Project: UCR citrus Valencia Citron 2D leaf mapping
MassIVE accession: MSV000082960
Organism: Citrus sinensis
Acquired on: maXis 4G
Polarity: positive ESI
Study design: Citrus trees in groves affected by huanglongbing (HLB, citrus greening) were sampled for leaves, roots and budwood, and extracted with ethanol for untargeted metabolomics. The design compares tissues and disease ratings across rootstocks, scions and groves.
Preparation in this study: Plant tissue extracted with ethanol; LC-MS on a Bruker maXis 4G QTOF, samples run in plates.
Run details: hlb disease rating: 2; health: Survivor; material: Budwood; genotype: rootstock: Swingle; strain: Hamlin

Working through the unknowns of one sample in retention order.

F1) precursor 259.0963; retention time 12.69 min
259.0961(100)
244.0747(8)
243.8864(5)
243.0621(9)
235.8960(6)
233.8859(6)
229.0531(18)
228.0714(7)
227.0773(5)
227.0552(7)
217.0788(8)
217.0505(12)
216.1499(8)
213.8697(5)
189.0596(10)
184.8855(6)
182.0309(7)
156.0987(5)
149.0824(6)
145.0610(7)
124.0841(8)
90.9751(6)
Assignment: The ion is C15H15O4+. This scan alone may not settle the call.

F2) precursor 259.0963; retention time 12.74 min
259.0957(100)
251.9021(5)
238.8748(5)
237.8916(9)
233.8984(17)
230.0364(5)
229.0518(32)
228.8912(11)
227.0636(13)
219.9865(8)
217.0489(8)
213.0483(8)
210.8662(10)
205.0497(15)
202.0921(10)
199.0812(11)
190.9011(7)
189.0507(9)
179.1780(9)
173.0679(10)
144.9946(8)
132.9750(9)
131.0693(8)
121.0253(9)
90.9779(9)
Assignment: Ion formula probably C15H15O4+.

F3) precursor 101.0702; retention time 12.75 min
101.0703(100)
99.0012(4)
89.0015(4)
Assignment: Ion formula probably C4H9N2O+. This scan alone may not settle the call.

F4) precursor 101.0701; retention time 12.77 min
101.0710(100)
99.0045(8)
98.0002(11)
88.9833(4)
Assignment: Ion formula probably C4H9N2O+. This scan alone may not settle the call.

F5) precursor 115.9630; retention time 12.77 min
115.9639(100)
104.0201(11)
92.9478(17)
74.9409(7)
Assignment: Reads as inorganic or metal-containing ion. This scan alone may not settle the call.

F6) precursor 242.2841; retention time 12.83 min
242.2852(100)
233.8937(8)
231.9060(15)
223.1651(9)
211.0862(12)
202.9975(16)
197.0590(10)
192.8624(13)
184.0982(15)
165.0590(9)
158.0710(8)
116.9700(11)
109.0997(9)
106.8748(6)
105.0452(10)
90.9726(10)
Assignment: Ion formula probably C16H36N+.

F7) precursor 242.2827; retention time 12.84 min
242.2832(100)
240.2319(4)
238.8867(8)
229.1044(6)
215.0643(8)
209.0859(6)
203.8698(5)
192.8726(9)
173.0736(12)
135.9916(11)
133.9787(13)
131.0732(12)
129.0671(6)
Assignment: Ion formula probably C16H36N+. This scan alone may not settle the call.

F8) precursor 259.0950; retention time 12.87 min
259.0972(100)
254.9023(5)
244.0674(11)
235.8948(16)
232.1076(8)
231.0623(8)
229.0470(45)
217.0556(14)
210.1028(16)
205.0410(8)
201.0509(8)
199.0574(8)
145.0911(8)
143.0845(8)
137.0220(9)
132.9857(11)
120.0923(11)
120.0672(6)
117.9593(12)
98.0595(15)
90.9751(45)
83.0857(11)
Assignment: The ion is C15H15O4+. This scan alone may not settle the call. Some main peaks are unassigned, so the spectrum may be mixed.

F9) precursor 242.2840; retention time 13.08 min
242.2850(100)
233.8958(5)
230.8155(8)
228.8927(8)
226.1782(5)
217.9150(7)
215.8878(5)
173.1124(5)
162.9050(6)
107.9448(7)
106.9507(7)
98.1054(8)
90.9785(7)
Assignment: Ion formula probably C16H36N+.

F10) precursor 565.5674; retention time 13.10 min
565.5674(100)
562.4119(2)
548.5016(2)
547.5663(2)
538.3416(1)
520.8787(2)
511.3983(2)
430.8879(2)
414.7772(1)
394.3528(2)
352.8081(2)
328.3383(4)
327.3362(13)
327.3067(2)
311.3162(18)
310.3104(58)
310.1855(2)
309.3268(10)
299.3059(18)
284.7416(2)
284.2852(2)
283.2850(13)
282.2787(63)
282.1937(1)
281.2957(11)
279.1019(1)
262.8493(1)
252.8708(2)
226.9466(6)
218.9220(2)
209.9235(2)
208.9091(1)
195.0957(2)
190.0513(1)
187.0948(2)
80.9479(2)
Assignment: Likely N-[2-(hexadecanoylamino)ethyl]octadecanamide, CCCCCCCCCCCCCCCCCC(=O)NCCNC(=O)CCCCCCCCCCCCCCC or a close isomer (C36H72N2O2, [M+H]+).
Peak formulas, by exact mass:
565.5674 C36H73N2O2+ (precursor)
327.3362 C20H43N2O+
310.3104 C20H40NO+
309.3268 C20H41N2+
299.3059 C18H39N2O+
282.2787 C18H36NO+
281.2957 C18H37N2+
Possible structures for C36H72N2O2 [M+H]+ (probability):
0.72 N-[2-(hexadecanoylamino)ethyl]octadecanamide, CCCCCCCCCCCCCCCCCC(=O)NCCNC(=O)CCCCCCCCCCCCCCC
0.28 something else

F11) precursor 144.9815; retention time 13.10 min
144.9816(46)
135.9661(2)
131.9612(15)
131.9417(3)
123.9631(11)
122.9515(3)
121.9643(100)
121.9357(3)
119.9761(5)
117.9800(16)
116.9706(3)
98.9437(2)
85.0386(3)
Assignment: Reads as inorganic or metal-containing ion.

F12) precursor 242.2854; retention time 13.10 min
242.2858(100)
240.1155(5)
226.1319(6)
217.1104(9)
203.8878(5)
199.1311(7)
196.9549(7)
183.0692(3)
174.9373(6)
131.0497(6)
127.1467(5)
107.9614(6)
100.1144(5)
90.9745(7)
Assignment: Ion formula probably C16H36N+. This scan alone may not settle the call.

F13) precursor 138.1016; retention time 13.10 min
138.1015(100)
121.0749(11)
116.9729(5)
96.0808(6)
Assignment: C7H12N3+; most likely C7H11N3 as [M+H]+. No structure assigned.
Peak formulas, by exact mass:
138.1015 C7H12N3+ (precursor)
121.0749 C7H9N2+ (NH3 lost)
96.0808 C6H10N+ (CH2N2 lost)

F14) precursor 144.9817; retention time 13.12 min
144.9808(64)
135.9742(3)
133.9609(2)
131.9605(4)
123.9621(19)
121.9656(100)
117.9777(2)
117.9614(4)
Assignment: Reads as inorganic or metal-containing ion.

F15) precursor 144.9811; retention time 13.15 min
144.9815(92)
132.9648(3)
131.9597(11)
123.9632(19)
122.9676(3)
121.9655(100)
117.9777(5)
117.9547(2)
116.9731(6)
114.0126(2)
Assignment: Reads as inorganic or metal-containing ion.

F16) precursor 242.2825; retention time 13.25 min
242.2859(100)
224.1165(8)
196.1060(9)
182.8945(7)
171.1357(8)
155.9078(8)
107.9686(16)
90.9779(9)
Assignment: Ion formula probably C16H36N+. This scan alone may not settle the call.
